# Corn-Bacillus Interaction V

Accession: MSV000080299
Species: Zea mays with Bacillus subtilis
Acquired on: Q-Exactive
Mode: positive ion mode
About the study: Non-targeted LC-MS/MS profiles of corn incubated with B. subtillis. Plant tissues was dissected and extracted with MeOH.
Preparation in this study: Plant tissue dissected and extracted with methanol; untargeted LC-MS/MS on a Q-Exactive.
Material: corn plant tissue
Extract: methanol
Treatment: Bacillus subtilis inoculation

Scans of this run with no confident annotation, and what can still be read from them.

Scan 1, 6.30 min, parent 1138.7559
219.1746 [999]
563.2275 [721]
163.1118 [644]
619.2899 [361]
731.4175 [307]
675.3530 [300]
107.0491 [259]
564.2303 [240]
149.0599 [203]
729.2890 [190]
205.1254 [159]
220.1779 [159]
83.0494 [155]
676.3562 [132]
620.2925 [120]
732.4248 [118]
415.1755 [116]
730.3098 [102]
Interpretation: Ion formula probably C69H104NO12+.
Assigned peaks: m/z 732.4248 C47H58NO6+; m/z 731.4175 C44H59O9+; m/z 729.2890 C41H45O12+; m/z 675.3530 C40H51O9+; m/z 415.1755 C23H27O7+; m/z 219.1746 C15H23O+; m/z 163.1118 C11H15O+; m/z 149.0599 C9H9O2+; m/z 107.0491 C7H7O+; m/z 83.0494 C5H7O+
Chance of each structure for C69H100O12 [M+NH4]+: CC(C)(C)c1cc(CCC(=O)OC(OC(=O)CCc2cc(C(C)(C)C)c(O)c(C(C)(C)C)c2)(OC(=O)CCc2cc(C(C)(C)C)c(O)c(C(C)(C)C)c2)OC(=O)CCc2cc(C(C)(C)C)c(O)c(C(C)(C)C)c2)cc(C(C)(C)C)c1O, p=11%; CC(C)(C)c1cc(CCC(=O)OCC(COC(=O)CCc2cc(C(C)(C)C)c(O)c(C(C)(C)C)c2)(COC(=O)CCc2cc(C(C)(C)C)c(O)c(C(C)(C)C)c2)COC(=O)CCc2cc(C(C)(C)C)c(O)c(C(C)(C)C)c2)ccc1O, p=9%; none of these, p=80%

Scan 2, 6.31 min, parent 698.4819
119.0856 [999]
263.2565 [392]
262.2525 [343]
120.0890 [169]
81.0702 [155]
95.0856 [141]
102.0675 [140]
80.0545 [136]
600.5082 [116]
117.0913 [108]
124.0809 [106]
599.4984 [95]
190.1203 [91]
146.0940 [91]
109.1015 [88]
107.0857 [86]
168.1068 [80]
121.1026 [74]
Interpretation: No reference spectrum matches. No confident formula. Fragments with one fitting formula: 119.0856 C9H11+, 117.0913 C6H13O2+, 109.1015 C8H13+, 107.0857 C8H11+, 95.0856 C7H11+, 81.0702 C6H9+.

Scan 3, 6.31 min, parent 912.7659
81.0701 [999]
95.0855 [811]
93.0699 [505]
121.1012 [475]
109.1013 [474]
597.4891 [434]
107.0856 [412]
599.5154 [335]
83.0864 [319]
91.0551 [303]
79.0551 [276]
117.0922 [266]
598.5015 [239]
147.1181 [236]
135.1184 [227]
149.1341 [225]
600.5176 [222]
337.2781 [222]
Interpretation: The ion is C57H102NO7+. This scan alone may not settle the call.
Assigned peaks: m/z 600.5176 C35H70NO6+; m/z 598.5015 C35H68NO6+; m/z 597.4891 C39H65O4+; m/z 337.2781 C24H35N+•; m/z 121.1012 C9H13+; m/z 109.1013 C8H13+; m/z 107.0856 C8H11+; m/z 95.0855 C7H11+; m/z 93.0699 C7H9+; m/z 91.0551 C7H7+; m/z 83.0864 C6H11+; m/z 81.0701 C6H9+; m/z 79.0551 C6H7+

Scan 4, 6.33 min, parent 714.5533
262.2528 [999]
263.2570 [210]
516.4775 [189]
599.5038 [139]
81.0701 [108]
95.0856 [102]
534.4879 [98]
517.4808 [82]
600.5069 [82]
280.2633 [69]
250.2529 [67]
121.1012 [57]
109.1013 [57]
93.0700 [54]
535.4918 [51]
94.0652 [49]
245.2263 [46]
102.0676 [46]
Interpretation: Tentatively the lipid HexCer 34:2;O3 (C40H75NO9, [M+H]+).
Assigned peaks: m/z 599.5038 C39H67O4+; m/z 534.4879 C34H64NO3+; m/z 516.4775 C34H62NO2+; m/z 280.2633 C18H34NO+; m/z 262.2528 C18H32N+; m/z 250.2529 C17H32N+; m/z 245.2263 C18H29+; m/z 121.1012 C9H13+; m/z 109.1013 C8H13+; m/z 95.0856 C7H11+; m/z 94.0652 C6H8N+; m/z 93.0700 C7H9+; m/z 81.0701 C6H9+

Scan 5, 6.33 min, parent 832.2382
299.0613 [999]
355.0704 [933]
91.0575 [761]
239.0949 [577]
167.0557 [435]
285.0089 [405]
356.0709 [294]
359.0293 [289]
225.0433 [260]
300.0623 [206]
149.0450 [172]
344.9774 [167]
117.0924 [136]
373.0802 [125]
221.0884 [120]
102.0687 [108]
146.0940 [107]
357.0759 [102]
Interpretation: Reads as siloxane background ion.

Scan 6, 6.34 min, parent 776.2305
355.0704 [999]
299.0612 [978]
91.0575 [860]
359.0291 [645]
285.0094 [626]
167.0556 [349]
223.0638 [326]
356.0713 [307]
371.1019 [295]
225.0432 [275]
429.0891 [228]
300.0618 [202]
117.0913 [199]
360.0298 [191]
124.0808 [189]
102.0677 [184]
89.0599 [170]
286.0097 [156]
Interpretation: Reads as siloxane background ion.

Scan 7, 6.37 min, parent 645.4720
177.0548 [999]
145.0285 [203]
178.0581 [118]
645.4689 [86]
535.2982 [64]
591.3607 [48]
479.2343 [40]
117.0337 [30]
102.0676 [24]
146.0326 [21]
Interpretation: Likely formula C37H66O7 ([M+Na]+, ion C37H66NaO7+). Another ion of the same compound would help confirm this.
Assigned peaks: m/z 645.4689 C37H66NaO7+ precursor; m/z 177.0548 C10H9O3+; m/z 145.0285 C9H5O2+

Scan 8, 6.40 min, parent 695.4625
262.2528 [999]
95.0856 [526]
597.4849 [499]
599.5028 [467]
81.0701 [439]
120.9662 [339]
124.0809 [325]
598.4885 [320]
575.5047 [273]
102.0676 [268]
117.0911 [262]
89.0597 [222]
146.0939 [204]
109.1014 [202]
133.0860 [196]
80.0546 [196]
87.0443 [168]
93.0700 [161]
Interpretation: The ion is C37H69NaO8P+. This scan alone may not settle the call.
Assigned peaks: m/z 599.5028 C37H68NaO4+ (HO4P lost); m/z 597.4849 C37H66NaO4+ (H3PO4 lost); m/z 117.0911 C6H13O2+; m/z 109.1014 C8H13+; m/z 95.0856 C7H11+; m/z 93.0700 C7H9+; m/z 87.0443 C4H7O2+; m/z 81.0701 C6H9+

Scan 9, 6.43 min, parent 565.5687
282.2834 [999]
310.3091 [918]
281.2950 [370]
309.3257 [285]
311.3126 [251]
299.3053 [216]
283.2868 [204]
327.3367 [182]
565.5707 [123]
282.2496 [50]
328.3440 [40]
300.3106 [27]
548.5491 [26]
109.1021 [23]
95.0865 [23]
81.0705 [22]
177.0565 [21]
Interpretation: The ion is C36H73N2O2+.
Assigned peaks: m/z 565.5707 C36H73N2O2+ precursor; m/z 327.3367 C20H43N2O+; m/z 310.3091 C20H40NO+; m/z 309.3257 C20H41N2+; m/z 299.3053 C18H39N2O+; m/z 281.2950 C18H37N2+

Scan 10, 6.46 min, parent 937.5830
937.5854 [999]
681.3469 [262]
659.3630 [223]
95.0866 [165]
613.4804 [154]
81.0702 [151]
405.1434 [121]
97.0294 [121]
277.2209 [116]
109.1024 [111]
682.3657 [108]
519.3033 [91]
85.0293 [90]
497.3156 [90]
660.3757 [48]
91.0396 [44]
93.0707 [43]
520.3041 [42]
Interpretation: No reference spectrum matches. No confident formula. Fragments with one fitting formula: 93.0707 C7H9+, 91.0396 C3H7O3+, 85.0293 C4H5O2+, 81.0702 C6H9+.

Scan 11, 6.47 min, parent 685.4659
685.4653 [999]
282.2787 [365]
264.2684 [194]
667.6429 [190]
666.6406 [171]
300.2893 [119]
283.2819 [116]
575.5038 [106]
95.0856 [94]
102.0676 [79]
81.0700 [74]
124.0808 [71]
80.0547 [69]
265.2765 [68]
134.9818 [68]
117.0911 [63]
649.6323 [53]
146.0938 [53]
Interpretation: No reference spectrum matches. No confident formula. Fragments with one fitting formula: 117.0911 C6H13O2+, 95.0856 C7H11+, 81.0700 C6H9+.

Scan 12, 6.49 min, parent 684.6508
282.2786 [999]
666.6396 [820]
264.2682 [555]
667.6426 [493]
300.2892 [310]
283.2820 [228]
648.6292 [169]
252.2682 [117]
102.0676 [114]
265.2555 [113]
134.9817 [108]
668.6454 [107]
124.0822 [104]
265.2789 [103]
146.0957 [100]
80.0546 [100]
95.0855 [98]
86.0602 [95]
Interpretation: Likely formula C42H85NO5 ([M+H]+, ion C42H86NO5+).
Assigned peaks: m/z 666.6396 C42H84NO4+ (H2O lost); m/z 648.6292 C42H82NO3+ (2 H2O lost); m/z 300.2892 C18H38NO2+; m/z 282.2786 C18H36NO+; m/z 264.2682 C18H34N+; m/z 252.2682 C17H34N+; m/z 146.0957 C10H12N+; m/z 95.0855 C7H11+; m/z 86.0602 C4H8NO+

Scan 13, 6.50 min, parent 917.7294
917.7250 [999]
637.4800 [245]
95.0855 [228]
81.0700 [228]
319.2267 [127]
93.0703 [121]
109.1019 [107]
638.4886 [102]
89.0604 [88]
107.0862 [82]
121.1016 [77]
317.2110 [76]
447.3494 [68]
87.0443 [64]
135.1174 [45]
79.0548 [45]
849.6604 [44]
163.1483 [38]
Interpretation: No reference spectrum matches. No confident formula. Fragments with one fitting formula: 163.1483 C12H19+, 135.1174 C10H15+, 121.1016 C9H13+, 109.1019 C8H13+, 107.0862 C8H11+, 95.0855 C7H11+, 93.0703 C7H9+, 89.0604 C4H9O2+, 87.0443 C4H7O2+, 81.0700 C6H9+, 79.0548 C6H7+.

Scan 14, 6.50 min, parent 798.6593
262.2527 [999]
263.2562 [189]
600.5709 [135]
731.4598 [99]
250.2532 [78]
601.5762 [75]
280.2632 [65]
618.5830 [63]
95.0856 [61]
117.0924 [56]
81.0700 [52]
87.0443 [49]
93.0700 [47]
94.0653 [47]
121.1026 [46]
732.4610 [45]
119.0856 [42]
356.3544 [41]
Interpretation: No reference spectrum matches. No confident formula. Fragments with one fitting formula: 95.0856 C7H11+, 81.0700 C6H9+.

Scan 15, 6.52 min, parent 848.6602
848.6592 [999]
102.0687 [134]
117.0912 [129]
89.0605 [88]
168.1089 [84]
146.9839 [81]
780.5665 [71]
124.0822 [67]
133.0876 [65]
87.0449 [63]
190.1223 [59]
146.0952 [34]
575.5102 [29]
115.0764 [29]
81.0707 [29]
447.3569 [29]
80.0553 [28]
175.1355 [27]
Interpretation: Ion formula probably C48H91NNaO9+. Another ion of the same compound would help confirm this.

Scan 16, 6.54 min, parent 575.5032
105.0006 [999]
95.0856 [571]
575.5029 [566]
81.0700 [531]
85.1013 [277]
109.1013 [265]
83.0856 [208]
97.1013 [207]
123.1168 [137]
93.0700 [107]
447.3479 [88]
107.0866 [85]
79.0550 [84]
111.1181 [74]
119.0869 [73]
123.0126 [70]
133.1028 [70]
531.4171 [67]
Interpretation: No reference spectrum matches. No confident formula. Fragments with one fitting formula: 123.1168 C9H15+, 109.1013 C8H13+, 97.1013 C7H13+, 95.0856 C7H11+, 93.0700 C7H9+, 85.1013 C6H13+, 83.0856 C6H11+, 81.0700 C6H9+, 79.0550 C6H7+.

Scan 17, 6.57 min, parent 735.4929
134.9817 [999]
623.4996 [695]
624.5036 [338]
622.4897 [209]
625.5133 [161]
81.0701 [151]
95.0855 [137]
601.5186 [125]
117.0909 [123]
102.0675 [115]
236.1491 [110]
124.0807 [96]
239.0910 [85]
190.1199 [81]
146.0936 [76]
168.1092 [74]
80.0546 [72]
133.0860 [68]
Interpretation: Ion formula probably C40H73NaO8P+. Another ion of the same compound would help confirm this.
Assigned peaks: m/z 239.0910 C12H15O5+; m/z 134.9817 CH5NaO4P+; m/z 117.0909 C6H13O2+; m/z 95.0855 C7H11+; m/z 81.0701 C6H9+

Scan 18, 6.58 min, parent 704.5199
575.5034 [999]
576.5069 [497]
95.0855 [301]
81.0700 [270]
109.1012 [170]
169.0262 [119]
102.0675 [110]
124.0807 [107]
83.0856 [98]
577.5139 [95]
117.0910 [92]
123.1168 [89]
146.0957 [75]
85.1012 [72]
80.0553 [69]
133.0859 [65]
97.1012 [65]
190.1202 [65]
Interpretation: Likely formula C38H71O8P ([M+NH4]+, ion C38H75NO8P+).
Assigned peaks: m/z 575.5034 C37H67O4+; m/z 169.0262 C4H10O5P+; m/z 123.1168 C9H15+; m/z 117.0910 C6H13O2+; m/z 109.1012 C8H13+; m/z 97.1012 C7H13+; m/z 95.0855 C7H11+; m/z 85.1012 C6H13+; m/z 83.0856 C6H11+; m/z 81.0700 C6H9+
Chance of each structure for C38H71O8P [M+NH4]+: CCCCCC=CCC=CCCCCCCCC(=O)OC(COC(=O)CCCCCCCCCCCCCCC)COP(=O)(O)OC, p=30%; CCCCCC=CCC=CCCCCCCCC(=O)OCC(COP(=O)(O)OC)OC(=O)CCCCCCCCCCCCCCC (in silico), p=4%; none of these, p=66%

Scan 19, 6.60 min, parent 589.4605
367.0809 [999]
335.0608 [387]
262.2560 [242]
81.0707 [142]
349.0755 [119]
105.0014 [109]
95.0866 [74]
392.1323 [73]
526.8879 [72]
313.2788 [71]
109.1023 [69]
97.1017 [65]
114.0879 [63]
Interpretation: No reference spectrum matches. No confident formula. Fragments with one fitting formula: 97.1017 C7H13+, 81.0707 C6H9+.

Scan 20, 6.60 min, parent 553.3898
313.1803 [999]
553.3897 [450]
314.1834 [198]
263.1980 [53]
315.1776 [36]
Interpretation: Likely formula C30H58O5S ([M+Na]+, ion C30H58NaO5S+).
Assigned peaks: m/z 553.3897 C30H58NaO5S+ precursor; m/z 313.1803 C15H30NaO3S+; m/z 263.1980 C15H28NaO2+
Chance of each structure for C30H58O5S [M+Na]+: Didodecyl 3,3'-sulphinylbispropionate, CCCCCCCCCCCCOC(=O)CC[S+]([O-])CCC(=O)OCCCCCCCCCCCC, p=37%; none of these, p=63%

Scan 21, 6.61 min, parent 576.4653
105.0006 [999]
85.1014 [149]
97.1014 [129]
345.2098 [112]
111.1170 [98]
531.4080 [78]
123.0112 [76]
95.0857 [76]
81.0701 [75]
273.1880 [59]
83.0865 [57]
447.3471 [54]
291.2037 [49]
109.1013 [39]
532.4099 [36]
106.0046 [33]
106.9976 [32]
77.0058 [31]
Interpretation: Likely formula C32H62O5S ([M+NH4]+, ion C32H66NO5S+).
Assigned peaks: m/z 531.4080 C30H59O5S+ (C2H7N lost); m/z 273.1880 C15H29O2S+; m/z 123.0112 C3H7O3S+; m/z 111.1170 C8H15+; m/z 105.0006 C3H5O2S+; m/z 97.1014 C7H13+; m/z 95.0857 C7H11+; m/z 85.1014 C6H13+; m/z 83.0865 C6H11+; m/z 81.0701 C6H9+
Chance of each structure for C32H62O5S [M+NH4]+: CCCCCCCCCCCCCCOC(=O)CCS(=O)CCC(=O)OCCCCCCCCCCCC (in silico), p=19%; none of these, p=81%

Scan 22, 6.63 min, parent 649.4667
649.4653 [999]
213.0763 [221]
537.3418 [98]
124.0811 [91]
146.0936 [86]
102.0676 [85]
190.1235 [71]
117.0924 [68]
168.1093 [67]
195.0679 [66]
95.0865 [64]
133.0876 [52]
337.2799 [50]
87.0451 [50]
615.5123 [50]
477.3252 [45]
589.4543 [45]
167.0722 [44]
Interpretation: The ion is C36H66NaO8+. This scan alone may not settle the call.

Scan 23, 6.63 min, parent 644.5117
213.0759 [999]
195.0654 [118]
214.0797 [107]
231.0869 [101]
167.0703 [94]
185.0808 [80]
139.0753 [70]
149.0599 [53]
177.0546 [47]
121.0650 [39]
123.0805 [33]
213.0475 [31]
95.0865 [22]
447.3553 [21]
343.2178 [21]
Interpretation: Likely formula C36H66O8 ([M+NH4]+, ion C36H70NO8+).
Assigned peaks: m/z 231.0869 C10H15O6+; m/z 213.0759 C10H13O5+; m/z 195.0654 C10H11O4+; m/z 185.0808 C9H13O4+; m/z 177.0546 C10H9O3+; m/z 167.0703 C9H11O3+; m/z 149.0599 C9H9O2+; m/z 139.0753 C8H11O2+

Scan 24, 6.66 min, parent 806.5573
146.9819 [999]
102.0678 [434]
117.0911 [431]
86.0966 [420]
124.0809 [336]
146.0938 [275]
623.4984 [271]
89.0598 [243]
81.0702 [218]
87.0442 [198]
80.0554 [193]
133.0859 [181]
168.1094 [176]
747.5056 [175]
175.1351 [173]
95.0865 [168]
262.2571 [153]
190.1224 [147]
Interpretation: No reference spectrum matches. No confident formula. Fragments with one fitting formula: 117.0911 C6H13O2+, 89.0598 C4H9O2+, 87.0442 C4H7O2+, 86.0966 C5H12N+, 81.0702 C6H9+.

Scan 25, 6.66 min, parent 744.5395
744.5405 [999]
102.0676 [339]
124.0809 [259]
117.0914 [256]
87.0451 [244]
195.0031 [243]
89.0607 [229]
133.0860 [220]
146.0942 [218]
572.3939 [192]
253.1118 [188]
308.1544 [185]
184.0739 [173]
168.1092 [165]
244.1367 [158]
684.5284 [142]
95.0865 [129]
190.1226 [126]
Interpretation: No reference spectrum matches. No confident formula. Fragments with one fitting formula: 133.0860 C6H13O3+, 117.0914 C6H13O2+.
